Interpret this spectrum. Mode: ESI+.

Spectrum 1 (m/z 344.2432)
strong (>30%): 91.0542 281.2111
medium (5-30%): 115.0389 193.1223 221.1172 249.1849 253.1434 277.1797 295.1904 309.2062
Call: Ion C18H34NO5+, likely [M+NH4]+ of C18H30O5; structure open. Retention 596 s.
Assigned peaks: 309.2062: C18H29O4+ (loss of H2O + NH3) | 295.1904: C17H27O4+ (loss of CH7NO) | 281.2111: C17H29O3+ (loss of CH5NO2) | 277.1797: C17H25O3+ (loss of CH9NO2) | 249.1849: C16H25O2+ (loss of C2H9NO3) | 115.0389: C5H7O3+ | 91.0542: C7H7+

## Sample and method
Mass spectrometer: Q Exactive
Run details: material: DOM standard; run type: standard
Project: Moorea2021 Diel PearlJam Recharge
Keywords: Coral reefs, DOM
Accession: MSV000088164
